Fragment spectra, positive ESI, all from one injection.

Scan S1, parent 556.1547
81.0352 ... 0.30 / 85.0294 ... 0.06 C4H5O2+ / 119.0342 ... 0.10 / 126.0542 ... 0.11 C6H8NO2+ / 127.0495 ... 0.06 C5H7N2O2+ / 128.0532 ... 0.09 / 136.0617 ... 1.00 C5H6N5+ / 152.0538 ... 0.07 / 157.0985 ... 0.12 / 183.1485 ... 0.06 / 207.0737 ... 0.17 / 211.1531 ... 0.07 / 244.1301 ... 0.07 / 247.0999 ... 0.08 / 258.0173 ... 0.06 / 287.1336 ... 0.08 / 340.1856 ... 0.08 / 391.6895 ... 0.06 / 444.2190 ... 0.07 / 493.8161 ... 0.11 / 506.7073 ... 0.06 / 542.2548 ... 0.09
Annotation: Best ion formula, uncertain: C20H27N7O10P+. RT 130 s.
Candidates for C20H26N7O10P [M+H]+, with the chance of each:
- Cc1cn(C2CC(OP(=O)(O)OCC3OC(n4cnc5c(N)ncnc54)CC3O)C(CO)O2)c(=O)[nH]c1=O (30%)
- Cc1cn(C2CC(O)C(COP(=O)(O)OC3CC(n4cnc5c(N)ncnc54)OC3CO)O2)c(=O)[nH]c1=O (4%)
- Cc1cn(C2CC(O)C(COP(=O)(O)OCC3OC(n4cnc5c(N)ncnc54)CC3O)O2)c(=O)[nH]c1=O (4%)
- none of these (62%)

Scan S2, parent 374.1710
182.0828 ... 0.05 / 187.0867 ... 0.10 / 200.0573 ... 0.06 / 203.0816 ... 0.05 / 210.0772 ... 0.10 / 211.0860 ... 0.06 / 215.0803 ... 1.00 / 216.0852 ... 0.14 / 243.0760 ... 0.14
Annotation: Ranked ion formulas (unconfirmed): C19H24N3O5+ (92% of fragment height). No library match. RT 179 s.

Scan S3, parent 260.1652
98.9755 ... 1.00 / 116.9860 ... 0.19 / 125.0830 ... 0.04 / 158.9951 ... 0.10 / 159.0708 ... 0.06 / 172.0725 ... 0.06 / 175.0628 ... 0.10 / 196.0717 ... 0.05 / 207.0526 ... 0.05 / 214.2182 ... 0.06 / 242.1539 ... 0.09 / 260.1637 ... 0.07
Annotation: Probably not a sample metabolite as such: calcium adduct ion, CaC10H26N3O2+. RT 253 s.

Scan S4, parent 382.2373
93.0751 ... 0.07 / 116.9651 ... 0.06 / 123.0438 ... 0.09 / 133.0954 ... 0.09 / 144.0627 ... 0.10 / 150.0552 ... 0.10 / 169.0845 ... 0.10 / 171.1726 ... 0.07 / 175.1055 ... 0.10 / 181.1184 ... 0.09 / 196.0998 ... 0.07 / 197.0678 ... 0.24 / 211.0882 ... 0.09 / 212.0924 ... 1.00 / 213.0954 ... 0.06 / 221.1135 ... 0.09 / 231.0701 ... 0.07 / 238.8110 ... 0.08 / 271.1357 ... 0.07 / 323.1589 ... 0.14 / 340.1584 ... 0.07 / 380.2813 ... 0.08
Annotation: Best ion formula, uncertain: C24H32NO3+. Another ion of the same compound would help confirm this. Much of the strong signal is not assigned to this ion. RT 381 s.

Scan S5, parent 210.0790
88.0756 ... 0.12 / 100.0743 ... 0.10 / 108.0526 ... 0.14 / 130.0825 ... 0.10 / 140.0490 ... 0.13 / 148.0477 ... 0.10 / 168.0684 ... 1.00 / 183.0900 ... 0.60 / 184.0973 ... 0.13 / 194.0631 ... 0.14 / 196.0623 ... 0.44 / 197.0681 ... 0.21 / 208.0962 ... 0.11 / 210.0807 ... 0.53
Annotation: Best ion formula, uncertain: C7H16NO4S+. The call may need more than this one scan. RT 676 s.

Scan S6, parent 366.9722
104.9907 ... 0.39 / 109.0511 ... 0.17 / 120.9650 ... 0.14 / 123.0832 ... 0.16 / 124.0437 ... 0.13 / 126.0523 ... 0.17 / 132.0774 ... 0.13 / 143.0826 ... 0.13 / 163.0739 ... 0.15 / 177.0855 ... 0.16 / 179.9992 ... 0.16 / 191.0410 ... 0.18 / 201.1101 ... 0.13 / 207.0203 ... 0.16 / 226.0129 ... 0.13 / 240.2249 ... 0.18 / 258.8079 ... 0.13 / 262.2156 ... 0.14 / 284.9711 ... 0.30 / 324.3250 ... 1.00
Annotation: Probably not a sample metabolite as such: salt cluster ion, C6H12O10PNa4+. A better scan would help confirm this. RT 771 s.

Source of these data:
Organism or sample type: Pseudomonas aeruginosa
Mass spectrometer: impact
Run details: strain: PAO1; time: 72 h; medium: SCFM3 artificial sputum medium; porcine gastric mucin % w/v: 0.5; setting: static 24-well plate, 37 C
Project: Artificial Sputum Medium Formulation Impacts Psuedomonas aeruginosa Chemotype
